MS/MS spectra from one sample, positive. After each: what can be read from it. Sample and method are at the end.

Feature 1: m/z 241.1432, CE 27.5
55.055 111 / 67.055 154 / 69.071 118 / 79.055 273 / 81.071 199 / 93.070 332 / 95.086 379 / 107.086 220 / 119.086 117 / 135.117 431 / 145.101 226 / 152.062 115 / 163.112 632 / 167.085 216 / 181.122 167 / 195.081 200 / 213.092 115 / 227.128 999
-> Losses from the precursor: C2H4O2 to 181.122, C6H10O4 to 95.086. By mass alone: 163.112 C11H15O+, 135.117 C10H15+, 119.086 C9H11+, 107.086 C8H11+, 95.086 C7H11+, 93.070 C7H9+. No formula scored well. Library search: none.

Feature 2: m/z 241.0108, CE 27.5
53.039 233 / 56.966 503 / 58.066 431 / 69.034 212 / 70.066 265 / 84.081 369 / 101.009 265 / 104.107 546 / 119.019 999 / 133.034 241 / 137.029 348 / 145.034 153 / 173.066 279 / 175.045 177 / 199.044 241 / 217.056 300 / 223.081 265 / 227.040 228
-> No formula scored well. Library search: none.

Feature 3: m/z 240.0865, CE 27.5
69.034 31 / 70.066 491 C4H8N+ (loss of C7H6O5) / 96.081 43 C6H10N+ (loss of C5H4O5) / 97.029 109 C5H5O2+ (loss of C6H9NO3) / 114.055 33 / 125.023 161 C6H5O3+ (loss of C5H9NO2) / 148.075 31 / 150.091 47 C9H12NO+ (loss of C2H2O4) / 194.081 43 C10H12NO3+ (loss of CH2O2) / 222.076 999 C11H12NO4+ (loss of H2O) / 240.086 146 C11H14NO5+ (precursor)
-> Ion C11H14NO5+, likely [M+H]+ of C11H13NO5; structure open. (p = 0.84).
Ranked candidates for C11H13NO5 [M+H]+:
O=C(O)C1CCCN1Cc1cc(=O)c(O)co1, p=32%
something else, p=68%

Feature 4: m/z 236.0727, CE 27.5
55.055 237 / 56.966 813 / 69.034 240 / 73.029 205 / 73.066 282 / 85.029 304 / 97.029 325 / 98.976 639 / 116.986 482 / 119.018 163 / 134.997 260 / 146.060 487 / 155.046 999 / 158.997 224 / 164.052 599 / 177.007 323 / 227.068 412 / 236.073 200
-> By mass alone: 97.029 C5H5O2+. No formula scored well. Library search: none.

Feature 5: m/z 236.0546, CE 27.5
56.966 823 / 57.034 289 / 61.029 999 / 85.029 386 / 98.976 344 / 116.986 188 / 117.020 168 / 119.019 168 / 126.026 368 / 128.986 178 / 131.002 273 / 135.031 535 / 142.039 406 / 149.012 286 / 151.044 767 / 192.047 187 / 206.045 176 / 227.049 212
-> Losses from the precursor: CH2O to 206.045. No formula scored well. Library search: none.

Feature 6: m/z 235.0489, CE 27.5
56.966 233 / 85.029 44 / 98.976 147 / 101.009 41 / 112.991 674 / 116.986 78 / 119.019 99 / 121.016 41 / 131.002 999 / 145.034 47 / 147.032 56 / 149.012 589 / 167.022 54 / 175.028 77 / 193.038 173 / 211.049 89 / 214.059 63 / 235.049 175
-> Probably not a sample metabolite as such: calcium adduct ion, CaC7H15O6+. (p = 0.90).

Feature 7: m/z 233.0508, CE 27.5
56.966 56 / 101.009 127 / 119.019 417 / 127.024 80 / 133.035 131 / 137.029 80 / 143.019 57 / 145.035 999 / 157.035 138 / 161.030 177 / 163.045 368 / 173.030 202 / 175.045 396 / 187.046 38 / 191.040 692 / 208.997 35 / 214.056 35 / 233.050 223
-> Losses from the precursor: C2H2O to 191.040, C2H4O2 to 173.030, C5H8O4 to 101.009. No formula scored well. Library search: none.

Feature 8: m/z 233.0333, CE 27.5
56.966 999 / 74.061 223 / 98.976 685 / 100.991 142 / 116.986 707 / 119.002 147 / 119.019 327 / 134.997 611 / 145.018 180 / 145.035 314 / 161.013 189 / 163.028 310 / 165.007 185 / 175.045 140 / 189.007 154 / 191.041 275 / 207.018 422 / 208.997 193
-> Probably not a sample metabolite as such: calcium adduct ion, CaC7H13O6+. (p = 0.75).

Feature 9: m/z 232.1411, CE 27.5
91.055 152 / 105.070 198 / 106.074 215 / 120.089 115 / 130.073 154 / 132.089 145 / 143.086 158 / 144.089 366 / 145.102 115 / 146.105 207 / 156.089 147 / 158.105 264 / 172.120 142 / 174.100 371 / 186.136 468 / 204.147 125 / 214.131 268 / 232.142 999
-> Losses from the precursor: H2O to 214.131, CO to 204.147, CH2O2 to 186.136, C2H4O2 to 172.120. By mass alone: 105.070 C8H9+. No formula scored well. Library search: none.

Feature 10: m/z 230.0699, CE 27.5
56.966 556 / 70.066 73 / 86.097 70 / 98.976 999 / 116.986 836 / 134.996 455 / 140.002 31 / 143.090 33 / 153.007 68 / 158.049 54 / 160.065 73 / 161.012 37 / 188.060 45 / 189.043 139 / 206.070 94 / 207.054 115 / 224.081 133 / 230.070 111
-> Probably not a sample metabolite as such: calcium adduct ion, CaC8H16NO4+. (p = 0.90).

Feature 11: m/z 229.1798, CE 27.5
67.055 467 C5H7+ (loss of C8H18O3) / 81.071 247 C6H9+ (loss of C7H16O3) / 91.055 231 C7H7+ (loss of C6H18O3) / 93.070 390 C7H9+ (loss of C6H16O3) / 95.086 269 C7H11+ (loss of C6H14O3) / 105.070 300 C8H9+ (loss of C5H16O3) / 107.086 417 C8H11+ (loss of C5H14O3) / 109.102 711 C8H13+ (loss of C5H12O3) / 119.086 353 C9H11+ (loss of C4H14O3) / 133.101 897 C10H13+ (loss of C3H12O3) / 135.117 716 C10H15+ (loss of C3H10O3) / 143.086 310 / 155.086 307 / 168.093 480 / 175.148 530 C13H19+ (loss of 3 H2O) / 183.117 999 / 193.159 511 C13H21O+ (loss of 2 H2O) / 201.127 221
-> Ion C13H25O3+, likely [M+H]+ of C13H24O3; structure open. (p = 0.92).

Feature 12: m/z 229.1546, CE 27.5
56.966 121 / 57.034 52 C3H5O+ (loss of C8H16N2O2) / 58.066 71 C3H8N+ (loss of C8H13NO3) / 60.082 80 C3H10N+ (loss of C8H11NO3) / 61.029 58 C2H5O2+ (loss of C9H16N2O) / 70.066 447 C4H8N+ (loss of C7H13NO3) / 73.029 49 C3H5O2+ (loss of C8H16N2O) / 85.029 68 C4H5O2+ (loss of C7H16N2O) / 95.061 59 C5H7N2+ (loss of C6H14O3) / 98.976 121 / 101.009 56 / 119.019 233 / 128.023 51 / 137.029 64 / 142.086 359 C7H12NO2+ (loss of C4H9NO) / 148.038 58 / 183.114 69 / 229.155 999 C11H21N2O3+ (precursor)
-> Best ion formula, uncertain: C11H21N2O3+. This spectrum alone may not be enough to confirm it. (p = 0.84).
Ranked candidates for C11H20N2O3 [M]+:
Tmap, CC(C(=O)N1CCCC1C(=O)[O-])[N+](C)(C)C, p=30%
something else, p=70%

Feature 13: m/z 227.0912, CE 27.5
55.019 67 C3H3O+ (loss of C8H12O4) / 65.039 79 C5H5+ (loss of C6H10O5) / 67.055 34 / 73.029 430 C3H5O2+ (loss of C8H10O3) / 85.029 56 C4H5O2+ (loss of C7H10O3) / 95.050 61 C6H7O+ (loss of C5H8O4) / 100.112 66 / 110.037 33 / 123.044 101 C7H7O2+ (loss of C4H8O3) / 140.047 518 C7H8O3+• / 155.070 642 C8H11O3+ (loss of C3H4O2) / 167.070 78 C9H11O3+ (loss of C2H4O2) / 171.066 51 C8H11O4+ (loss of C3H4O) / 173.081 57 C8H13O4+ (loss of C3H2O) / 181.049 999 C9H9O4+ (loss of C2H6O) / 181.085 36 / 209.081 248 C11H13O4+ (loss of H2O) / 227.090 153 C11H15O5+ (precursor)
-> Tentatively COc1cc(C(=O)CCO)cc(OC)c1O (C11H14O5, [M+H]+). (p = 0.67).
Ranked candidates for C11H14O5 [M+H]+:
COc1cc(C(=O)CCO)cc(OC)c1O, p=67%
something else, p=33%

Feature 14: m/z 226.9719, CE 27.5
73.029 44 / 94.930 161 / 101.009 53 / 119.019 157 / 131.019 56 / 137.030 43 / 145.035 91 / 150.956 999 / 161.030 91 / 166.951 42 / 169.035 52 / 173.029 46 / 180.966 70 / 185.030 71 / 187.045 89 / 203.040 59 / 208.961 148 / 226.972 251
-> Losses from the precursor: H2O to 208.961, C5H8O4 to 94.930. No formula scored well. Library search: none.

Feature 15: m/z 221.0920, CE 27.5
81.071 61 C6H9+ (loss of C5H4N2O3) / 91.054 38 / 95.086 44 C7H11+ (loss of C4H2N2O3) / 105.070 54 C8H9+ (loss of C3H4N2O3) / 107.086 42 C8H11+ (loss of C3H2N2O3) / 109.102 38 / 111.081 43 C7H11O+ (loss of C4H2N2O2) / 119.086 46 C9H11+ (loss of C2H2N2O3) / 121.065 41 C8H9O+ (loss of C3H4N2O2) / 130.065 523 C9H8N+ (loss of C2H5NO3) / 132.044 389 C8H6NO+ (loss of C3H7NO2) / 157.076 221 C10H9N2+ (loss of CH2O2 + H2O) / 158.060 777 C10H8NO+ (loss of CH5NO2) / 162.055 77 C9H8NO2+ (loss of C2H5NO) / 175.087 999 C10H11N2O+ (loss of CH2O2) / 186.055 42 C11H8NO2+ (loss of H2O + NH3) / 204.065 134 C11H10NO3+ (loss of NH3) / 221.093 211 C11H13N2O3+ (precursor)
-> Tentatively Oxindolylalanine, NC(CC1C(=O)Nc2ccccc21)C(=O)O (C11H12N2O3, [M+H]+). (p = 0.61).
Ranked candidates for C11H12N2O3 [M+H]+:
Oxindolylalanine, NC(CC1C(=O)Nc2ccccc21)C(=O)O, p=61%
O=C(O)C1CC2c3ccccc3NOC2N1, p=4%
2-(3-amino-2-oxo-3,4-dihydro-1H-quinolin-4-yl)acetic acid, NC1C(=O)Nc2ccccc2C1CC(=O)O, p=4%
O=C(O)C1CC2(O)c3ccccc3NC2N1, p=3%
something else, p=28%

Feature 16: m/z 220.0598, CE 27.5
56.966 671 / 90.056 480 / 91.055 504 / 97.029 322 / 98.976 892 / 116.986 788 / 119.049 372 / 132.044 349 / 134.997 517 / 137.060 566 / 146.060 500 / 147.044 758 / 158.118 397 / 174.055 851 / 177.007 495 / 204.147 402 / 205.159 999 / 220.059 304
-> Losses from the precursor: CH2O2 to 174.055, C2H2O3 to 146.060. By mass alone: 137.060 C8H9O2+, 97.029 C5H5O2+, 91.055 C7H7+. No formula scored well. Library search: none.

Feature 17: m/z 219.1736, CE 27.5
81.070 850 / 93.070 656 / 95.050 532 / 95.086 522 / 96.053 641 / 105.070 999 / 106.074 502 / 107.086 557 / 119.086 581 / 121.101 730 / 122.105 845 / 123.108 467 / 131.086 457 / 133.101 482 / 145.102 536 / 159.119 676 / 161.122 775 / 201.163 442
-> Losses from the precursor: H2O to 201.163. By mass alone: 133.101 C10H13+, 131.086 C10H11+, 121.101 C9H13+, 119.086 C9H11+, 107.086 C8H11+, 105.070 C8H9+, 95.086 C7H11+, 95.050 C6H7O+, 93.070 C7H9+. No formula scored well. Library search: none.

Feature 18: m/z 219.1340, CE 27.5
56.966 38 / 60.045 999 C2H6NO+ (loss of C7H13NO3) / 81.071 34 / 86.097 752 C5H12N+ (loss of C4H7NO4) / 87.056 42 C3H7N2O+ (loss of C6H12O3) / 93.071 33 / 98.976 34 / 105.070 42 C8H9+ (loss of CH10N2O4) / 119.086 52 / 121.102 58 / 131.086 32 / 132.102 498 C6H14NO2+ (loss of C3H5NO2) / 133.101 53 / 145.101 35 / 173.129 278 C8H17N2O2+ (loss of CH2O2) / 201.124 55 C9H17N2O3+ (loss of H2O) / 203.143 231 / 219.136 96 C9H19N2O4+ (precursor)
-> Tentatively Serylleucine, CC(C)CC(NC(=O)C(N)CO)C(=O)O or a related isomer (C9H18N2O4, [M+H]+). Likely class: Carboxylic acids and derivatives. (p = 0.63).
Ranked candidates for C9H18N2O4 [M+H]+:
Serylleucine, CC(C)CC(NC(=O)C(N)CO)C(=O)O, p=63%
Ser-Ile, CCC(C)C(NC(=O)C(N)CO)C(=O)O, p=5%
something else, p=32%

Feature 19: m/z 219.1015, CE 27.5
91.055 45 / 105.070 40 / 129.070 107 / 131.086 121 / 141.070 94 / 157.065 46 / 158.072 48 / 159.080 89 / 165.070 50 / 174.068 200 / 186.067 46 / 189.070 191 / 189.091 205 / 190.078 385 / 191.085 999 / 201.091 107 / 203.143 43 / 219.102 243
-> Best ion formula, uncertain: C13H15O3+. This spectrum alone may not be enough to confirm it.

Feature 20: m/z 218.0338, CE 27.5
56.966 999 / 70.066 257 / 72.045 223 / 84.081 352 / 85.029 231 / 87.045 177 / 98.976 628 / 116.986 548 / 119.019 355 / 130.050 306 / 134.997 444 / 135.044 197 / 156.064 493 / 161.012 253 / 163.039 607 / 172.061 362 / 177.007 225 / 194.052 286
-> By mass alone: 172.061 C7H10NO4+, 130.050 C5H8NO3+. No formula scored well. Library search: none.

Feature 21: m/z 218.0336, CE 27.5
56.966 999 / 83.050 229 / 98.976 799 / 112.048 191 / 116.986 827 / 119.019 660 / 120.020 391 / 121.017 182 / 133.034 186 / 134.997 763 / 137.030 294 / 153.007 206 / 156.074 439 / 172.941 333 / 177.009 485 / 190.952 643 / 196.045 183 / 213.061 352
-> No formula scored well. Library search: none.

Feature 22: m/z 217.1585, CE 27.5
55.055 129 C4H7+ (loss of C11H14O) / 81.070 144 C6H9+ (loss of C9H12O) / 83.050 140 C5H7O+ (loss of C10H14) / 93.070 197 C7H9+ (loss of C8H12O) / 95.050 352 C6H7O+ (loss of C9H14) / 105.070 205 C8H9+ (loss of C7H12O) / 109.065 150 C7H9O+ (loss of C8H12) / 111.044 214 / 119.086 158 C9H11+ (loss of C6H10O) / 121.101 345 C9H13+ (loss of C6H8O) / 129.055 97 / 143.085 97 C11H11+ (loss of C4H10O) / 155.070 380 / 157.101 211 C12H13+ (loss of C3H8O) / 159.117 269 C12H15+ (loss of C3H6O) / 161.096 98 C11H13O+ (loss of C4H8) / 173.081 191 / 217.159 999 C15H21O+ (precursor)
-> Composition C15H21O+; not identified further. (p = 1.00).

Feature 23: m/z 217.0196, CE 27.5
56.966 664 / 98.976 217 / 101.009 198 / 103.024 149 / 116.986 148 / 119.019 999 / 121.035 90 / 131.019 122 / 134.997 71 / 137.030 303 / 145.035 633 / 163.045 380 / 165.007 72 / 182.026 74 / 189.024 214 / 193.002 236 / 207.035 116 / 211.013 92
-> Losses from the precursor: CO to 189.024, C3H2O3 to 131.019. No formula scored well. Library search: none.

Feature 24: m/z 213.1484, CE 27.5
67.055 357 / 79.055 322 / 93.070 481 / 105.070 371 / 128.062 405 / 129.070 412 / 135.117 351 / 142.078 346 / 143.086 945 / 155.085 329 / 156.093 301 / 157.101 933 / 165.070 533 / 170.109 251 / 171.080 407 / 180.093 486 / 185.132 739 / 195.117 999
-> Best ion formula, uncertain: C12H21O3+.

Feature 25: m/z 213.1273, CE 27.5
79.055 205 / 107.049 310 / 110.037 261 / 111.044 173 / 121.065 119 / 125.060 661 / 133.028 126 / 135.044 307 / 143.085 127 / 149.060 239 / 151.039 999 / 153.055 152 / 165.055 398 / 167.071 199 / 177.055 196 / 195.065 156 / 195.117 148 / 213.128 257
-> Best ion formula, uncertain: C15H17O+. Much of the strong signal is not assigned to this ion.

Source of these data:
Species named by the depositors: Liriodendron chinense
MS platform: Q Exactive
Title: Reference metabolome of Liriodendron chinense, several tissues, redundant spectra removed
